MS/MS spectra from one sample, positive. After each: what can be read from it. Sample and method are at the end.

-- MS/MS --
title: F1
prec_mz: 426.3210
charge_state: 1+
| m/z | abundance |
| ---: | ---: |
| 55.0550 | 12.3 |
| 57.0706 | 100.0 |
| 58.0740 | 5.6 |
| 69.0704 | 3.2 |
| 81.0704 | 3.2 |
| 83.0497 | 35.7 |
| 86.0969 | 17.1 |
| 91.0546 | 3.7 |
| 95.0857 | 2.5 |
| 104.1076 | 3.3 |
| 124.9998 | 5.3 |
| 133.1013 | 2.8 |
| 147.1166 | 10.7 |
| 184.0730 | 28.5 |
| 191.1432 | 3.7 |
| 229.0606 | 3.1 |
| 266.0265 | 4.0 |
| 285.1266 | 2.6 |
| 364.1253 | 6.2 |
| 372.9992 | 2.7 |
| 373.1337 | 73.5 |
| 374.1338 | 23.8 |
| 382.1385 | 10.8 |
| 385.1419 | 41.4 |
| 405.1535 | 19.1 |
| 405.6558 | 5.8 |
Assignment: Ion formula probably C24H44NO5+. This scan alone may not settle the call. Confidence 0.81. RT 8.4 min.

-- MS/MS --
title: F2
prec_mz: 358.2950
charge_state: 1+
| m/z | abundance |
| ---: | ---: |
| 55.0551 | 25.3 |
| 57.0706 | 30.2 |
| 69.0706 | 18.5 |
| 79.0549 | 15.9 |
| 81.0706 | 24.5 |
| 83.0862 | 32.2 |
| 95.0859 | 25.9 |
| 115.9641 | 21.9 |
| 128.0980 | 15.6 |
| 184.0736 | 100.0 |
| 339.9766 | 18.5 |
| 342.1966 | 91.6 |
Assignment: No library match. Formula: undetermined. Small ions: 95.0859 C7H11+, 83.0862 C6H11+, 57.0706 C4H9+. RT 8.4 min.

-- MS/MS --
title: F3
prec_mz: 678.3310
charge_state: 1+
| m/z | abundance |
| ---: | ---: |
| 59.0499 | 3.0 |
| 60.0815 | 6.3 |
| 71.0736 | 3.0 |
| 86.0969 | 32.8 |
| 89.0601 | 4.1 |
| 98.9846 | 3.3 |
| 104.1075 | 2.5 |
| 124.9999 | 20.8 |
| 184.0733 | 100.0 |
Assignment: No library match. Formula: undetermined. Small ions: 86.0969 C5H12N+, 60.0815 C3H10N+. RT 8.4 min.

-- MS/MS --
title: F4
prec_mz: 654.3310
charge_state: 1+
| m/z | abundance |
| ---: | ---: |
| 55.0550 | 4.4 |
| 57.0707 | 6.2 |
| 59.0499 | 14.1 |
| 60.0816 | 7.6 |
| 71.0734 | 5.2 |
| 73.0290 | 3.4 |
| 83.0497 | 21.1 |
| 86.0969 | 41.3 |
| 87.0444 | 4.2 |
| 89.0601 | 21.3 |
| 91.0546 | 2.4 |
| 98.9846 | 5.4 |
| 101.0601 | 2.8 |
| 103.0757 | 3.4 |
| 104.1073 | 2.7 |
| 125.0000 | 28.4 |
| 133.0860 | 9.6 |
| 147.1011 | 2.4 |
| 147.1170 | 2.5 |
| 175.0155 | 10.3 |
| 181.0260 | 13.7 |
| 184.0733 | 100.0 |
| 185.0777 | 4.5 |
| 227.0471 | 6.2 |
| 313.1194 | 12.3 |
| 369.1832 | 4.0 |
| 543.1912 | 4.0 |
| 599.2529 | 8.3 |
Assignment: Ion formula probably C33H54NO8P2+. This scan alone may not settle the call. Confidence 0.77. RT 8.4 min.

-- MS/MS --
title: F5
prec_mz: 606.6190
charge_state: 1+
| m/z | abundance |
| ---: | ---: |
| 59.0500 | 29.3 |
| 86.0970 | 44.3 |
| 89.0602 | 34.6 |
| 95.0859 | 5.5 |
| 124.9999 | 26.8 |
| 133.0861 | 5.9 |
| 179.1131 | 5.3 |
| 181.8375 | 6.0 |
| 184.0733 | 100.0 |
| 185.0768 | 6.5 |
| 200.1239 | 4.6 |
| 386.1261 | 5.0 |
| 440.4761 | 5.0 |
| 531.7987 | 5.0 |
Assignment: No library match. Formula: undetermined. Small ions: 89.0602 C4H9O2+, 86.0970 C5H12N+, 59.0500 C3H7O+. RT 8.4 min.

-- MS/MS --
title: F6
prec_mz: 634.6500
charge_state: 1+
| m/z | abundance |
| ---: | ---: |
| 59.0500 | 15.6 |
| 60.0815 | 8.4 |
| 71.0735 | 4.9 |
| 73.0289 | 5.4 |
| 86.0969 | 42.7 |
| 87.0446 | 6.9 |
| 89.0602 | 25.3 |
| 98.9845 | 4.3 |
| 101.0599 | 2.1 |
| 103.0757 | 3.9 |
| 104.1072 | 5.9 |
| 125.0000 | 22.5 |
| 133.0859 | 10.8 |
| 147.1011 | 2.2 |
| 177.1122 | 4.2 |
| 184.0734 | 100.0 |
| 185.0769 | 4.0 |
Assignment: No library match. Formula: undetermined. Small ions: 89.0602 C4H9O2+, 86.0969 C5H12N+, 59.0500 C3H7O+. RT 8.4 min.

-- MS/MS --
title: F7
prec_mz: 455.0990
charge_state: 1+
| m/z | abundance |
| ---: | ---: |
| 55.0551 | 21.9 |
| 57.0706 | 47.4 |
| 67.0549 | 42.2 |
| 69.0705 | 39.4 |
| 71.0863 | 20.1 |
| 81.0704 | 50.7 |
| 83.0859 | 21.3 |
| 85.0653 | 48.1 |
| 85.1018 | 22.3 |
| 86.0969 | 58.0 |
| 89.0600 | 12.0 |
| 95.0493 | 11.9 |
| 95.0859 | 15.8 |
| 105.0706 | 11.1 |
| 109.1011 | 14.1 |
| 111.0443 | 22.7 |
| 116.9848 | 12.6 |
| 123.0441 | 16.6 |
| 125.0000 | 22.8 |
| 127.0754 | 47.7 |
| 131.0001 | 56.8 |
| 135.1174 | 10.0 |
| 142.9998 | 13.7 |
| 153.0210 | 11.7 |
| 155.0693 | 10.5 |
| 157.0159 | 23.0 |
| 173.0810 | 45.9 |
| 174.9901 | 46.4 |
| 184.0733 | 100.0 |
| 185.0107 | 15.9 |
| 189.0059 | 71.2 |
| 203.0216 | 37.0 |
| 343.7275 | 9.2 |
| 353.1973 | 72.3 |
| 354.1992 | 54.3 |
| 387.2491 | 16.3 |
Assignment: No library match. Formula: undetermined. Small ions: 86.0969 C5H12N+, 81.0704 C6H9+, 57.0706 C4H9+. RT 8.4 min.

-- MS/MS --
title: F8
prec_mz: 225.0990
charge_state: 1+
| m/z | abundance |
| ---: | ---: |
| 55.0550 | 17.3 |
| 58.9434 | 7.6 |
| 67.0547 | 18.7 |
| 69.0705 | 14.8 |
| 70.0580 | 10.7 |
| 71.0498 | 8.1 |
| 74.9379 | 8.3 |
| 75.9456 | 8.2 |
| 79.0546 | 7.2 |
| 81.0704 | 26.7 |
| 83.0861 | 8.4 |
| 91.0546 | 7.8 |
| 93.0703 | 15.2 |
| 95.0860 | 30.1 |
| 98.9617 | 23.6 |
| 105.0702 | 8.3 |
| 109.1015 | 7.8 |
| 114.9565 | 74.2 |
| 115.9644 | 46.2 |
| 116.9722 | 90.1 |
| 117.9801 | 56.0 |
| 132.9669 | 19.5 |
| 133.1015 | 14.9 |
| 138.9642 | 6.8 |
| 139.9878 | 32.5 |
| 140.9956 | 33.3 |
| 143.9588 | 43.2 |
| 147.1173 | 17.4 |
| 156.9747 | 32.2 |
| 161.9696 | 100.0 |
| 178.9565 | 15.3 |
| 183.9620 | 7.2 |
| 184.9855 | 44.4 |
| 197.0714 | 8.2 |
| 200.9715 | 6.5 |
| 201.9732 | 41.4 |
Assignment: Likely inorganic or metal-containing ion. This scan alone may not settle the call. Confidence 0.78. RT 8.4 min.

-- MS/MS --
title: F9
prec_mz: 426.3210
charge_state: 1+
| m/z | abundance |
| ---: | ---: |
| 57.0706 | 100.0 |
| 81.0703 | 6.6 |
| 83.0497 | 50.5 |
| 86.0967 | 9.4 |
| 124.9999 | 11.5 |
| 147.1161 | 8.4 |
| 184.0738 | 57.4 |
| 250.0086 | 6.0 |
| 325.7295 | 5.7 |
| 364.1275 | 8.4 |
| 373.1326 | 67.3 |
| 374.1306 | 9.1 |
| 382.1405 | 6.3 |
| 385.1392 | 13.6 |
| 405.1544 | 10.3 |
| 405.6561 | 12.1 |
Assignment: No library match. Formula: undetermined. Small ions: 86.0967 C5H12N+, 81.0703 C6H9+, 57.0706 C4H9+. RT 8.5 min.

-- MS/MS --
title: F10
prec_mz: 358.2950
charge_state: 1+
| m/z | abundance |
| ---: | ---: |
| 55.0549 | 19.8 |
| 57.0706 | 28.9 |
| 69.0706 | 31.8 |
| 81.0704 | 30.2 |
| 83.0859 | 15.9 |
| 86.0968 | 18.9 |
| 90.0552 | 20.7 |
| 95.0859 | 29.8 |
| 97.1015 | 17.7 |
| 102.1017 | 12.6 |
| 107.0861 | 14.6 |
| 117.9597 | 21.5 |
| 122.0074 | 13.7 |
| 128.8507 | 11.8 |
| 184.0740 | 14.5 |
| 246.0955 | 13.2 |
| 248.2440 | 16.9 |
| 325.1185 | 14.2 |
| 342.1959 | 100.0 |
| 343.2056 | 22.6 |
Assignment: The ion is C20H40NO4+. This scan alone may not settle the call. RT 8.5 min.

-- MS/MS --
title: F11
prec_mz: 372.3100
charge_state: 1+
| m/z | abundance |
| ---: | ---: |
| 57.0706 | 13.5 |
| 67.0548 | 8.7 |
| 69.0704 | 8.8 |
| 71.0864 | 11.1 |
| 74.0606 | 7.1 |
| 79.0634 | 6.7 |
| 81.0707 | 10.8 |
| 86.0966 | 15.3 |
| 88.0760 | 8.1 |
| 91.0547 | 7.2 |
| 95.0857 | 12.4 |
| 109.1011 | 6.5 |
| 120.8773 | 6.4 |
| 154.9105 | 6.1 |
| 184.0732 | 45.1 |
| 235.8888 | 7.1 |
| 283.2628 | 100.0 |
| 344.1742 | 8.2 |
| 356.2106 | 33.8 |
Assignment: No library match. Formula: undetermined. Small ions: 95.0857 C7H11+, 86.0966 C5H12N+, 57.0706 C4H9+. RT 8.5 min.

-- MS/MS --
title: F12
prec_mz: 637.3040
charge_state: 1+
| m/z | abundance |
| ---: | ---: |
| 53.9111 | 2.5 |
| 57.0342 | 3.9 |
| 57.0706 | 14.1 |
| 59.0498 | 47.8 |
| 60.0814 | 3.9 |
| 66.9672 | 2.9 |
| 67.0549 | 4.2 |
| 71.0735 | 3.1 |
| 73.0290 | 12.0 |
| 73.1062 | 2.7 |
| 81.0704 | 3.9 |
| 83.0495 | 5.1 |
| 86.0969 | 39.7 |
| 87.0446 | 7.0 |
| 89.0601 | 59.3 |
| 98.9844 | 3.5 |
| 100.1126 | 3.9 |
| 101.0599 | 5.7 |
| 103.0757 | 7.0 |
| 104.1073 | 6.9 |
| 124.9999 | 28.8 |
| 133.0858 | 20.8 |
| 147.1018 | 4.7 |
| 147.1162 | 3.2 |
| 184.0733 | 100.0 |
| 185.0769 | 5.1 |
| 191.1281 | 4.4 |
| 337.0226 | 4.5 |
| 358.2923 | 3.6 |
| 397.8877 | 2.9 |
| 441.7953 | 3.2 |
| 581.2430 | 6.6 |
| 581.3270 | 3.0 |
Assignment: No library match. Formula: undetermined. Small ions: 89.0601 C4H9O2+, 86.0969 C5H12N+, 59.0498 C3H7O+. RT 8.5 min.

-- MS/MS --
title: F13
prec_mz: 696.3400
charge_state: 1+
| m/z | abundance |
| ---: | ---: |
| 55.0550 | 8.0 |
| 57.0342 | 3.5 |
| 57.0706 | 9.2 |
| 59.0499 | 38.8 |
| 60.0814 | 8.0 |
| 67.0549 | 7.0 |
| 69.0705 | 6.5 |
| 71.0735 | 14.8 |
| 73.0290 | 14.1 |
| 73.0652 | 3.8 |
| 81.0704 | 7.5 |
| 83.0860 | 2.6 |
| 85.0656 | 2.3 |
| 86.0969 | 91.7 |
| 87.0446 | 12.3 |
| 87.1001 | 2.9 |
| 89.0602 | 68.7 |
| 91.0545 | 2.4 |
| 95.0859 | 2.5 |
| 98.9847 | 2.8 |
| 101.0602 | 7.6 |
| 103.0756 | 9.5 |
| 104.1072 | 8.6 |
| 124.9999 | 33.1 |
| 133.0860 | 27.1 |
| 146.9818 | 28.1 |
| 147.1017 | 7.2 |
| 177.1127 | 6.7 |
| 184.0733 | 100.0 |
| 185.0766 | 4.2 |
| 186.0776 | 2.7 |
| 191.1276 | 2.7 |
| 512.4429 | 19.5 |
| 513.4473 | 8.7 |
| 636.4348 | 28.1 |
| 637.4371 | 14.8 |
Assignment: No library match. Formula: undetermined. Small ions: 89.0602 C4H9O2+, 86.0969 C5H12N+, 59.0499 C3H7O+. RT 8.5 min.

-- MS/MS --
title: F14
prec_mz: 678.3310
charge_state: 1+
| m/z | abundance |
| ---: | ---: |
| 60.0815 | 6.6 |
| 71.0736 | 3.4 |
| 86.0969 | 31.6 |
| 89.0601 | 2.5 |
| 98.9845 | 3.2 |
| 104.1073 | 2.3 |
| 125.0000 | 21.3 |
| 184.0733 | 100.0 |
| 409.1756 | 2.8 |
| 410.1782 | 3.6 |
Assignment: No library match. Formula: undetermined. Small ions: 86.0969 C5H12N+, 60.0815 C3H10N+. RT 8.5 min.

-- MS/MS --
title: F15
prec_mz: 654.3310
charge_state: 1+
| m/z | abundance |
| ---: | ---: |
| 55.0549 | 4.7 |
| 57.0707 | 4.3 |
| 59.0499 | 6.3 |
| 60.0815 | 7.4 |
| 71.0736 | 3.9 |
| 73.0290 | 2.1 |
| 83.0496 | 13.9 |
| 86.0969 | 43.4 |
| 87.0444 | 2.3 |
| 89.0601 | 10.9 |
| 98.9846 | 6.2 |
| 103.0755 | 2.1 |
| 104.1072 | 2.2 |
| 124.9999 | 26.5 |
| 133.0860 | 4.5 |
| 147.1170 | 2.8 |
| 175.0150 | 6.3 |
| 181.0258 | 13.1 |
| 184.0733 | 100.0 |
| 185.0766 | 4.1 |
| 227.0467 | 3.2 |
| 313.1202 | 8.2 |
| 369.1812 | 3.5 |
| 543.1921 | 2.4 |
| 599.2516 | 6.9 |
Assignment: Ion formula probably C33H54NO8P2+. This scan alone may not settle the call. Confidence 0.78. RT 8.5 min.

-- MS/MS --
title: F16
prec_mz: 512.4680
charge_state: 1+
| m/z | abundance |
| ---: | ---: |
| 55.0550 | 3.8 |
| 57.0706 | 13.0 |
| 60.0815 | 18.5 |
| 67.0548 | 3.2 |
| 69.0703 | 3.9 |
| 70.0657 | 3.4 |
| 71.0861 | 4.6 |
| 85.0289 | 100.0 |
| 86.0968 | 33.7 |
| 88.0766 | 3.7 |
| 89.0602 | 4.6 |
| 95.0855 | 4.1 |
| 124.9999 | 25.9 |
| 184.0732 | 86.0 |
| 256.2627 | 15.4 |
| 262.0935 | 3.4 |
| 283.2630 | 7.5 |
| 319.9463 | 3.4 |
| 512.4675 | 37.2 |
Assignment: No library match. Formula: undetermined. Small ions: 86.0968 C5H12N+, 85.0289 C4H5O2+, 60.0815 C3H10N+. RT 8.5 min.

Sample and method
Species: Papio
Mass spectrometer: Q Exactive
Preparation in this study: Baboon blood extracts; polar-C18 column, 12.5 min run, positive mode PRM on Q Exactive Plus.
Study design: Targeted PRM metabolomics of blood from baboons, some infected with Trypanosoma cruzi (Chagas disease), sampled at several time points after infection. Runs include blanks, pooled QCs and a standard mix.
Material: blood
Method: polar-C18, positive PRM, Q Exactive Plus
Dataset: Massive UTEP BB Pos PRM 04192019
